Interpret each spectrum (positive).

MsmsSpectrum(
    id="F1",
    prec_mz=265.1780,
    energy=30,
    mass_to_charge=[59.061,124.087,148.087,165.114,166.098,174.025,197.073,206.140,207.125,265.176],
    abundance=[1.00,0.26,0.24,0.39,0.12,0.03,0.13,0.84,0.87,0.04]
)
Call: Candidate ion formulas, none certain: C12H21N6O+ (score 0.64, explains 85%). Top candidate: [M+H]+ of C12H20N6O. Assuming C12H21N6O+: fragment formulas: 207.125 C10H15N4O+, 206.140 C10H16N5+, 166.098 C8H12N3O+, 165.114 C8H13N4+, 148.087 C8H10N3+, 124.087 C6H10N3+, 59.061 C2H7N2+. Eluted at 383 s.

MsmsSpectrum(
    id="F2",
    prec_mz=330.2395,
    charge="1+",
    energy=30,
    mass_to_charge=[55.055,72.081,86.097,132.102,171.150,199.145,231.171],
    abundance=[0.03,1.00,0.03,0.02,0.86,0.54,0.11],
    label=["","C4H10N+","","","C9H19N2O+ (loss of C7H13NO3)","C10H19N2O2+ (loss of C6H13NO2)","C11H23N2O3+ (loss of C5H9NO)"]
)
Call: C16H32N3O4+; most likely C16H31N3O4 as [M+H]+. No structure assigned. Eluted at 383 s.
Chance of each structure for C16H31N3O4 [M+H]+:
- Val-Val-Leu, CC(C)CC(NC(=O)C(NC(=O)C(N)C(C)C)C(C)C)C(=O)O (29%)
- Val-Val-Ile, CCC(C)C(NC(=O)C(NC(=O)C(N)C(C)C)C(C)C)C(=O)O (18%)
- other (53%)

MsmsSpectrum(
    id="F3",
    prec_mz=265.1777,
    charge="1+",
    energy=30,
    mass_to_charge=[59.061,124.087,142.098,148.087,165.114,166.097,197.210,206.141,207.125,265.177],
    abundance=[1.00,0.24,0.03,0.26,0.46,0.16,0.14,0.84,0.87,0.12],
    label=["C2H7N2+","C6H10N3+ (loss of C6H11N3O)","","C8H10N3+ (loss of C4H11N3O)","C8H13N4+ (loss of C4H8N2O)","C8H12N3O+ (loss of C4H9N3)","","C10H16N5+ (loss of C2H5NO)","C10H15N4O+ (loss of C2H6N2)","precursor"]
)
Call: Best ion formula, uncertain: C12H21N6O+. This ion alone may not settle the call. Eluted at 380 s.

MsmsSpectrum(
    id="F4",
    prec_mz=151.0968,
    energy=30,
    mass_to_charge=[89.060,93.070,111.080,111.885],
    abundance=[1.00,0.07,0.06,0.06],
    label=["C4H9O2+ (loss of C2H6O2)","","",""]
)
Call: C6H15O4+; most likely C6H14O4 as [M+H]+. No structure assigned. Eluted at 380 s.
Chance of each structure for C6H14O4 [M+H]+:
- Triethylene glycol, OCCOCCOCCO (41%)
- other (59%)

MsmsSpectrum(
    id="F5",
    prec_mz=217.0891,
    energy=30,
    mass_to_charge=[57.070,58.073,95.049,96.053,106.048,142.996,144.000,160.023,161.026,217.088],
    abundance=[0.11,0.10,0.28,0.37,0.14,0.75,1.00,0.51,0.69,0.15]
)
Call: Probably not a sample metabolite as such: magnesium adduct ion, MgC4H16N3O4Na+. Eluted at 382 s.

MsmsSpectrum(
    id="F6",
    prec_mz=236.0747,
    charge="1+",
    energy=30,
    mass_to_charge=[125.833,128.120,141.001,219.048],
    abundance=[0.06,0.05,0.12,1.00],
    label=["","","C6H5O2S+ (loss of C6H9N)","C12H11O2S+ (loss of NH3)"]
)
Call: Best ion formula, uncertain: C12H14NO2S+. Eluted at 383 s.

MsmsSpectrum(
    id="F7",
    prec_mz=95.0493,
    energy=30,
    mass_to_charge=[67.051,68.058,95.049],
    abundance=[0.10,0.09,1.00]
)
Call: Best ion formula, uncertain: C6H7O+. This scan alone may not settle the call. Eluted at 381 s.

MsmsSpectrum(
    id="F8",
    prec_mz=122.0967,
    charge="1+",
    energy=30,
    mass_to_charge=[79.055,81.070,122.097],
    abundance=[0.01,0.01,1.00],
    label=["C6H7+ (loss of C2H5N)","C6H9+ (loss of C2H3N)","precursor"]
)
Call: Ion formula C8H12N+; adduct and structure open. This scan alone may not settle the call. Eluted at 382 s.

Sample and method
Sample origin: Homo sapiens
Instrument: Thermo Q Exactive Plus Orbitrap
Run details: material: jejunum lumen supernatant; time: time point 1; method: HILIC, positive mode; factor: Time point 1
Dataset: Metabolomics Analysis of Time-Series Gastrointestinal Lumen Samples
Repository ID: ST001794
